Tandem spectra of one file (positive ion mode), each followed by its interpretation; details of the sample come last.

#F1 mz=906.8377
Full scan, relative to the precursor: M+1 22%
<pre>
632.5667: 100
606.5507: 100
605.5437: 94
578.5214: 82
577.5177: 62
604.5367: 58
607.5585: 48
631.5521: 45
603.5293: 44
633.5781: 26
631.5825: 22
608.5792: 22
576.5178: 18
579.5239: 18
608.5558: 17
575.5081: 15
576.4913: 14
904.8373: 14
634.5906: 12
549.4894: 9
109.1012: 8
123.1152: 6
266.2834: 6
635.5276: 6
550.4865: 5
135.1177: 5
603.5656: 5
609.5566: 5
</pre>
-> Ion formula C57H110NO6+; adduct and structure open. What was isolated is the M+2 isotope of that ion. tR 9.7 min. CE 20.

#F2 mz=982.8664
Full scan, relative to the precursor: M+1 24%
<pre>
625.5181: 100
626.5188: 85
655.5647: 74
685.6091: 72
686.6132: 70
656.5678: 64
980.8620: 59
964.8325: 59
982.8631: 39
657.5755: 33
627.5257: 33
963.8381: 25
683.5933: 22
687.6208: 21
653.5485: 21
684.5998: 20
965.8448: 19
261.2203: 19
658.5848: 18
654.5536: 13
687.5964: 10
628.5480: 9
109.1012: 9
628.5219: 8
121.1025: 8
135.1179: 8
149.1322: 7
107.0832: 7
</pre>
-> Ion formula C63H114NO6+; adduct and structure open. Likely class: Glycerolipids. What was isolated is the M+2 isotope of that ion. tR 9.6 min. CE 20.

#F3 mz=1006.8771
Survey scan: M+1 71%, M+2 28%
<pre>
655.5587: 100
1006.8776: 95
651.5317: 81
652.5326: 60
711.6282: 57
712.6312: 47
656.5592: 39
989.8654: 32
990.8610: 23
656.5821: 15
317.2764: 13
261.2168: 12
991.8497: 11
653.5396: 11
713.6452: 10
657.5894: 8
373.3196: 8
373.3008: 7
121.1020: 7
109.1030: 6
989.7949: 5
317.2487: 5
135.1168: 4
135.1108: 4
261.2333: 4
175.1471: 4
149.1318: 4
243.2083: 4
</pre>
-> Fragment formulas: 711.6282 C47H83O4+, 656.5821 C39H78NO6+, 652.5326 C42H70NO4+, 651.5317 C43H71O4+. Ion formula C65H116NO6+; adduct and structure open. tR 9.7 min. CE 20.

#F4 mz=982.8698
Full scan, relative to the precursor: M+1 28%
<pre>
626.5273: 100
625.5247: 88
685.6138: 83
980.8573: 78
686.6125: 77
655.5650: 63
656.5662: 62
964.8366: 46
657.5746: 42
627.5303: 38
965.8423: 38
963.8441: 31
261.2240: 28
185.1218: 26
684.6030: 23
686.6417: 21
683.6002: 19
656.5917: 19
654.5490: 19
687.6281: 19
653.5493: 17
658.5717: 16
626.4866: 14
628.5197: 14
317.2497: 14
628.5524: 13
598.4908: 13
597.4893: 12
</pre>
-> Ion formula C63H114NO6+; adduct and structure open. What was isolated is the M+2 isotope of that ion. tR 9.7 min. CE 20.

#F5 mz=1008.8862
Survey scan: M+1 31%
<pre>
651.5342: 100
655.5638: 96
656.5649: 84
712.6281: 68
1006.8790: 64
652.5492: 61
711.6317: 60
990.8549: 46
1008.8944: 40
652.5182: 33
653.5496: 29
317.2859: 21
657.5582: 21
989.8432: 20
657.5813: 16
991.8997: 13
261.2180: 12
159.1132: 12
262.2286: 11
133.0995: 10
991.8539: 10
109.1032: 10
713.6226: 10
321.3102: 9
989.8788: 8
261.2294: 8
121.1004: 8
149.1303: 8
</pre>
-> Ion formula C65H116NO6+; adduct and structure open. What was isolated is the M+2 isotope of that ion. tR 9.7 min. CE 20.

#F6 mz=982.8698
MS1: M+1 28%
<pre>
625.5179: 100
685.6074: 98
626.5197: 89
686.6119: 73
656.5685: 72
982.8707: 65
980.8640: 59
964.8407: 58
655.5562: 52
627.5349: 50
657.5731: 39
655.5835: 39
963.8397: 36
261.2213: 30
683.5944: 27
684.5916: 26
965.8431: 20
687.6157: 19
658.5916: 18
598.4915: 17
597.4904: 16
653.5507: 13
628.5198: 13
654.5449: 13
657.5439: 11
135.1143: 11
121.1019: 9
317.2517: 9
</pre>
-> Ion formula C63H114NO6+; adduct and structure open. Likely class: Glycerolipids. What was isolated is the M+2 isotope of that ion. tR 9.6 min. CE 20.

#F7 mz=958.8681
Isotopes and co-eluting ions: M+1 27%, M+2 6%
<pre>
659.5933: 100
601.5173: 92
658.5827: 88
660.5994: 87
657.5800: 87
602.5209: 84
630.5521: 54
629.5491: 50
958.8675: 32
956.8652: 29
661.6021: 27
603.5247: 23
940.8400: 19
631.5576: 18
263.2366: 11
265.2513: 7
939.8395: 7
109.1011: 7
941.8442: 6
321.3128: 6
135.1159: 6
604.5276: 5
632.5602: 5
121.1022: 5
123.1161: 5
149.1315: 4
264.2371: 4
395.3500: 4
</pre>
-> Best ion formula, uncertain: C61H114NO6+. tR 9.8 min. CE 20.

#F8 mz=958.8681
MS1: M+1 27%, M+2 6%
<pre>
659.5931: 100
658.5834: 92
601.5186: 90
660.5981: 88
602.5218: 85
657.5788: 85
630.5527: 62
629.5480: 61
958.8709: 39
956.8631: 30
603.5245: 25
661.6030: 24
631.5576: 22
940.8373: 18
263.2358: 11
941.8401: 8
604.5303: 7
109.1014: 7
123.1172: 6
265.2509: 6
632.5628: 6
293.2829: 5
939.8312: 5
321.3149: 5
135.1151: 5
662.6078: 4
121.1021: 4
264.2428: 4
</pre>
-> Ion formula C61H114NO6+; adduct and structure open. What was isolated is the M+2 isotope of that ion. tR 9.8 min. CE 20.

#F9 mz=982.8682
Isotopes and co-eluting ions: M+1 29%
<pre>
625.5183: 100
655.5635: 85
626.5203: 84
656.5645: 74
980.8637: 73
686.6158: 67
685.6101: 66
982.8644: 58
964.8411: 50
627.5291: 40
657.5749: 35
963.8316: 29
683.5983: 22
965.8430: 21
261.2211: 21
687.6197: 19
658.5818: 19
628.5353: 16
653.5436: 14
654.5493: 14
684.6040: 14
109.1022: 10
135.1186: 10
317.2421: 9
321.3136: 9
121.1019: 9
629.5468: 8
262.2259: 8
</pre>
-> Ion formula C63H114NO6+; adduct and structure open. Likely class: Glycerolipids. What was isolated is the M+2 isotope of that ion. tR 9.6 min. CE 20.

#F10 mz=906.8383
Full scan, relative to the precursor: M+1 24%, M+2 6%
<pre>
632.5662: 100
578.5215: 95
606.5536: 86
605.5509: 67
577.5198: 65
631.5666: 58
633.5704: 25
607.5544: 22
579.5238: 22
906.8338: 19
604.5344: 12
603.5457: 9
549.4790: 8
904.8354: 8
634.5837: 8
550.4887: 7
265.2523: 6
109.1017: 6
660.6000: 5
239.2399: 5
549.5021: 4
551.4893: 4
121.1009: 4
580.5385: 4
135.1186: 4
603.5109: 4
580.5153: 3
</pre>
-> Ion formula C57H110NO6+; adduct and structure open. What was isolated is the M+2 isotope of that ion. tR 9.7 min. CE 20.

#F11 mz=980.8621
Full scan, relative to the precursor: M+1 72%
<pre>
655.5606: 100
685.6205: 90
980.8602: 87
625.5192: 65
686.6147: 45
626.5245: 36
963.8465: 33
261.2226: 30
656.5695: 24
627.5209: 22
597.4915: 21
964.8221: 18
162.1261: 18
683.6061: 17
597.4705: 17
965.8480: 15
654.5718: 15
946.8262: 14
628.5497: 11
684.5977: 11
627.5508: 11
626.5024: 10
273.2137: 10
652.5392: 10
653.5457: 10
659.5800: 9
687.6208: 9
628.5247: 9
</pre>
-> Ion formula C63H114NO6+; adduct and structure open. Likely class: Glycerolipids. tR 9.7 min. CE 20.

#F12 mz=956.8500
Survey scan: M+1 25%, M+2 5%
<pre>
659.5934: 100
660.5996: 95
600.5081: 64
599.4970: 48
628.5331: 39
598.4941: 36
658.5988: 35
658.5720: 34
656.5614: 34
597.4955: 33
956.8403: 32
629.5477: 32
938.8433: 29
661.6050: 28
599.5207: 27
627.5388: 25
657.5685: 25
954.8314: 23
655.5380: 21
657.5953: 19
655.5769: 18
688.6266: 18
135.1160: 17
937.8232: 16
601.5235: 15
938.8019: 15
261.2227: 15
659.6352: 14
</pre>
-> Ion formula C61H112NO6+; adduct and structure open. What was isolated is the M+2 isotope of that ion. tR 9.6 min. CE 20.

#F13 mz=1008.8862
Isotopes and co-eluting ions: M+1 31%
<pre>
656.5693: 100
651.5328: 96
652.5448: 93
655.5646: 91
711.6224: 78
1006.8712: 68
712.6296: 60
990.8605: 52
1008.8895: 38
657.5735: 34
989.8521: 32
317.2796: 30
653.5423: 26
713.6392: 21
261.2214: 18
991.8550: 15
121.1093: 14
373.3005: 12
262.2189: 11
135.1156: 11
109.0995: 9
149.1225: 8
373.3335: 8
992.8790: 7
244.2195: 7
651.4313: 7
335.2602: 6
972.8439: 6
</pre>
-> Ion formula C65H116NO6+; adduct and structure open. What was isolated is the M+2 isotope of that ion. tR 9.7 min. CE 20.

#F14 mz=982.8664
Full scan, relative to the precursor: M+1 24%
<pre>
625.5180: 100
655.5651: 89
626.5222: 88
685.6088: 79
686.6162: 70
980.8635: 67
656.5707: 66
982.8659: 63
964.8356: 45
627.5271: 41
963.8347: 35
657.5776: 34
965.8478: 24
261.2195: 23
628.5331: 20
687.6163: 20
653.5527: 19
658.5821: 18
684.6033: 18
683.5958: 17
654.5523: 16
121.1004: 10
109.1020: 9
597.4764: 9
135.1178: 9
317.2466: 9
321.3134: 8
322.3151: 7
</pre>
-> Ion formula C63H114NO6+; adduct and structure open. What was isolated is the M+2 isotope of that ion. tR 9.6 min. CE 20.

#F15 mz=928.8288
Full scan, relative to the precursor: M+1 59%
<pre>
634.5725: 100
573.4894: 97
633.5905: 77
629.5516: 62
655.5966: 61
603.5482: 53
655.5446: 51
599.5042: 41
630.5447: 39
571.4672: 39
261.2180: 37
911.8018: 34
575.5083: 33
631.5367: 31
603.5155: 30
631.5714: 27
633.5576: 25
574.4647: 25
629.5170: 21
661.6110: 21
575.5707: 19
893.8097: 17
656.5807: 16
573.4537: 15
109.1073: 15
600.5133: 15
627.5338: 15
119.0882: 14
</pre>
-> Ion formula C59H110NO6+; adduct and structure open. A better scan would help confirm this. tR 9.6 min. CE 20.

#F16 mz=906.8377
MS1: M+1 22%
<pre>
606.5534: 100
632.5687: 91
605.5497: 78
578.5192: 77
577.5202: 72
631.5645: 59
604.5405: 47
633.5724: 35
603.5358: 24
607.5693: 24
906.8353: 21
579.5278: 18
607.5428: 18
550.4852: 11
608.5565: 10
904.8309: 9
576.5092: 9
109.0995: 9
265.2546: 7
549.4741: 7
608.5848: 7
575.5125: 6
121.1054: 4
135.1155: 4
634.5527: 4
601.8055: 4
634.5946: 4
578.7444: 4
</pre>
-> Ion formula C57H110NO6+; adduct and structure open. What was isolated is the M+2 isotope of that ion. tR 9.7 min. CE 20.

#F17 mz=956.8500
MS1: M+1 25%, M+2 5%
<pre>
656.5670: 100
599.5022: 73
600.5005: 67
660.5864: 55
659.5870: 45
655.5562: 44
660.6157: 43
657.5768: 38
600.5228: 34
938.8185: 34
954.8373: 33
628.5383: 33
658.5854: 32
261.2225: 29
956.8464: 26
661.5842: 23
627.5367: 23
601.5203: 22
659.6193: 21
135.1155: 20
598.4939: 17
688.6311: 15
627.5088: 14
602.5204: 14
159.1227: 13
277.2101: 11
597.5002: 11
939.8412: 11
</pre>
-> Ion formula C61H112NO6+; adduct and structure open. Likely class: Glycerolipids. What was isolated is the M+2 isotope of that ion. tR 9.6 min. CE 20.

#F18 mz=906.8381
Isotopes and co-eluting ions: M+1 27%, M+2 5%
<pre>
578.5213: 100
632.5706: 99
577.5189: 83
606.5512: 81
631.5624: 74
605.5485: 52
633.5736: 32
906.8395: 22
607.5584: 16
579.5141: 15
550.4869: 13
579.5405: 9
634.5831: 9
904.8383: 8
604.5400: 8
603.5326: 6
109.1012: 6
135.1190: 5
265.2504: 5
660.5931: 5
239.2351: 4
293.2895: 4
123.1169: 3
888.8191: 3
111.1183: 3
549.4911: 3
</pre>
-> Ion formula C57H110NO6+; adduct and structure open. Likely class: Glycerolipids. What was isolated is the M+2 isotope of that ion. tR 9.6 min. CE 20.

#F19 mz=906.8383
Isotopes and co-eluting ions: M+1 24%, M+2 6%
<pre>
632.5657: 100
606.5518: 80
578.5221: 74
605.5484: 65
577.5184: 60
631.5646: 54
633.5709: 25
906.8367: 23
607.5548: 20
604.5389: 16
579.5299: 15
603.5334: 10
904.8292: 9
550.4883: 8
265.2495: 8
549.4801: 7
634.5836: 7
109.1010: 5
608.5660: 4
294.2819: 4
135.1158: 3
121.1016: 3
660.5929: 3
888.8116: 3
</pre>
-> Ion formula C57H110NO6+; adduct and structure open. What was isolated is the M+2 isotope of that ion. tR 9.7 min. CE 20.

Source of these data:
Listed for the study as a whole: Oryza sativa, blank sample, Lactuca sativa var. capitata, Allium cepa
Mass spectrometer: Waters Xevo G2 Q-Tof
Run details: organism: Brassica napus; tissue: seed
Dataset: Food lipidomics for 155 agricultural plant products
